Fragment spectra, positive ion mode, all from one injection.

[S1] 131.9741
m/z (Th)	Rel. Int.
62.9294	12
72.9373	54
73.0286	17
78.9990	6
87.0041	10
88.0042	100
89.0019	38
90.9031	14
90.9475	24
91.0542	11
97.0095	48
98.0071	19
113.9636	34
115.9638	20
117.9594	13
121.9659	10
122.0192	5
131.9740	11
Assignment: Likely iron adduct ion: FeC2H6NO2+. (p = 0.97). Retention time: 137 s.

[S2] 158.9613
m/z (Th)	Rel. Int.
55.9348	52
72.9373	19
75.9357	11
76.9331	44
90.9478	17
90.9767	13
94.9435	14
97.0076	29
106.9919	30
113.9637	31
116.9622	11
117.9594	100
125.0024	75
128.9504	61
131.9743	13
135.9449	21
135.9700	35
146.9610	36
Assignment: Likely inorganic or metal-containing ion. (p = 0.80). Retention time: 397 s.

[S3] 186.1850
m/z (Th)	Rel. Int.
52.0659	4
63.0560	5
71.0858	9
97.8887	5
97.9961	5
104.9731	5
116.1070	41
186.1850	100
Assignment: Likely formula C11H23NO ([M+H]+, ion C11H24NO+). This scan alone may not settle the call. (p = 0.88). Retention time: 148 s.

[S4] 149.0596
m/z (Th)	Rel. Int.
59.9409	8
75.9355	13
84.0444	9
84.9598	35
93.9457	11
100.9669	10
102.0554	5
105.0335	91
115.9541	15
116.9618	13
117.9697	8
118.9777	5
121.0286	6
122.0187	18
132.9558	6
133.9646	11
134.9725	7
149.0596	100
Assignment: Peaks explained: 121.0286 C7H5O2+, 105.0335 C7H5O+. Likely formula C9H8O2 ([M+H]+, ion C9H9O2+). Retention time: 19 s.

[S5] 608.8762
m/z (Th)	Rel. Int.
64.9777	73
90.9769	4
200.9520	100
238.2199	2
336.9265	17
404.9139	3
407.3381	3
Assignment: Likely inorganic or metal-containing ion. (p = 0.80). Retention time: 351 s.

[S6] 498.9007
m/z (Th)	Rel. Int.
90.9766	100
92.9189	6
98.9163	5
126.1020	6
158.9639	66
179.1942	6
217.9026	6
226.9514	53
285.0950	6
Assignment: Likely salt cluster ion: C7H3O10F6Na6+. (p = 0.96). Retention time: 321 s.

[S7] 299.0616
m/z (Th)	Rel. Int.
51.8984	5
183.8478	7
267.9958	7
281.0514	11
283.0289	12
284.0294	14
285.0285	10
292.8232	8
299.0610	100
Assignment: Likely metal adduct ion. This scan alone may not settle the call. (p = 0.73). Retention time: 149 s.

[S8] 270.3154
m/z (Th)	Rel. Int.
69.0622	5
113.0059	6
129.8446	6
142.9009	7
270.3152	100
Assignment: Ion formula C18H40N+; adduct and structure open. Retention time: 95 s.

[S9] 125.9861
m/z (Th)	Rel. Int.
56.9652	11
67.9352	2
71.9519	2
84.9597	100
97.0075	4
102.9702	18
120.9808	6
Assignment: Likely calcium adduct ion: CaC3H4NO2+. (p = 0.65). Retention time: 522 s.

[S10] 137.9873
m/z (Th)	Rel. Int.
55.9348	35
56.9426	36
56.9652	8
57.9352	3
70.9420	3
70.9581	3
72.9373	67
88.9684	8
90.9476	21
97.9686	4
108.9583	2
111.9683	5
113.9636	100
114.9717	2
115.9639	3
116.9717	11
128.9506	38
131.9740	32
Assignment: Likely inorganic or metal-containing ion. (p = 0.80). Retention time: 374 s.

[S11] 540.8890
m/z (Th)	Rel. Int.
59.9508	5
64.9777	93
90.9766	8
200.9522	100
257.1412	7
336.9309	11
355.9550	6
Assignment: Likely inorganic or metal-containing ion. (p = 0.80). Retention time: 345 s.

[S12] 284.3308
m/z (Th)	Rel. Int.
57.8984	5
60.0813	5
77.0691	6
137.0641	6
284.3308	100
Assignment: Ion formula C19H42N+; adduct and structure open. Retention time: 375 s.

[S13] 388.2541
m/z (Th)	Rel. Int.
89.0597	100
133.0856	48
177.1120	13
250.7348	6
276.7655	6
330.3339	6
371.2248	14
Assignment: Assigned ions: 177.1120 C8H17O4+, 133.0856 C6H13O3+, 89.0597 C4H9O2+. Likely Octaethylene glycol, OCCOCCOCCOCCOCCOCCOCCOCCO (C16H34O9, [M+NH4]+). Likely class: Organooxygen compounds. (p = 0.89). Retention time: 115 s.
Ranked candidates for C16H34O9 [M+NH4]+: Octaethylene glycol, OCCOCCOCCOCCOCCOCCOCCOCCO: 0.89 | none of these: 0.11

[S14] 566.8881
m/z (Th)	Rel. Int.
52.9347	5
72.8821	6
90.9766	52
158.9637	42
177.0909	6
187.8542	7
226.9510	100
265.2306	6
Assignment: Likely inorganic or metal-containing ion. (p = 0.80). Retention time: 283 s.

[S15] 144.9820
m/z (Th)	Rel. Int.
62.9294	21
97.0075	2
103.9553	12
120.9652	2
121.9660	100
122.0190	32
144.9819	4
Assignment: Likely inorganic or metal-containing ion. (p = 0.80). Retention time: 132 s.

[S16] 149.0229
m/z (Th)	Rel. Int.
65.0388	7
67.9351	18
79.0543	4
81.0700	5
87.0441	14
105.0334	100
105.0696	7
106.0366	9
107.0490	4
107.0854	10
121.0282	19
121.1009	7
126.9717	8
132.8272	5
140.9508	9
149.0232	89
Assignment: Losses from the precursor: CO to 121.0282, CO2 to 105.0334. Ion formula C8H5O3+; adduct and structure open. This scan alone may not settle the call. (p = 0.95). Retention time: 137 s.

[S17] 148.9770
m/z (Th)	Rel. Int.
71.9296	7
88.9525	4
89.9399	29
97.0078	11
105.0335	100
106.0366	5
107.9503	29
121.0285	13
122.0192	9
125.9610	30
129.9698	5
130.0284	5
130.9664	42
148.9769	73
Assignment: Likely iron adduct ion: FeC2H7NO3+. (p = 0.97). Retention time: 457 s.

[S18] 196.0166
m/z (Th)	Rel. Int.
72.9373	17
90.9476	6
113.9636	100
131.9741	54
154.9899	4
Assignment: Likely inorganic or metal-containing ion. (p = 0.80). Retention time: 376 s.

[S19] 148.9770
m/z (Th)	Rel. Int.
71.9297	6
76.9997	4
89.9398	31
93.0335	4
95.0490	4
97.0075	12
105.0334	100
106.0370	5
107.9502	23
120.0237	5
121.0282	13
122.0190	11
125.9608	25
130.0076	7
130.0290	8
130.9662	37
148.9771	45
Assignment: Likely iron adduct ion: FeC2H7NO3+. (p = 0.97). Retention time: 59 s.

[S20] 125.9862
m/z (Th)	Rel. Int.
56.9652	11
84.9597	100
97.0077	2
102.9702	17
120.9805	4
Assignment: Likely calcium adduct ion: CaC3H4NO2+. (p = 0.65). Retention time: 34 s.

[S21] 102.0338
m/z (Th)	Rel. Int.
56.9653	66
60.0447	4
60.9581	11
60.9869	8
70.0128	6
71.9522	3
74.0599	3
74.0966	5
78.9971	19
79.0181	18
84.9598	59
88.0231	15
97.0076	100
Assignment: No formula scored well. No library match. Retention time: 403 s.

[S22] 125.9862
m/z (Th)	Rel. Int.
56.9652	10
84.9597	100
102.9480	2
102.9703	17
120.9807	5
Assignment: Likely calcium adduct ion: CaC3H4NO2+. (p = 0.65). Retention time: 492 s.

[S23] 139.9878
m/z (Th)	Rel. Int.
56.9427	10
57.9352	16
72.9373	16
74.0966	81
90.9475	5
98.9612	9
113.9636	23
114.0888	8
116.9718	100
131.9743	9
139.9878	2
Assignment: Likely inorganic or metal-containing ion. (p = 0.80). Retention time: 363 s.

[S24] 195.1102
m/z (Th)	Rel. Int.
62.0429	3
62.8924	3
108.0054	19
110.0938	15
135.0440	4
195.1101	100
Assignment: Likely formula C8H16N2O2 ([M+Na]+, ion C8H16N2NaO2+). Likely class: Carboxylic acids and derivatives. (p = 0.77). Retention time: 344 s.

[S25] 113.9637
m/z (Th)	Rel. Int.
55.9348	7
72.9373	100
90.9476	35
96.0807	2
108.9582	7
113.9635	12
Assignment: Likely inorganic or metal-containing ion. (p = 0.80). Retention time: 587 s.

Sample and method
Acquired on: Q Exactive
Run type: blank
Method: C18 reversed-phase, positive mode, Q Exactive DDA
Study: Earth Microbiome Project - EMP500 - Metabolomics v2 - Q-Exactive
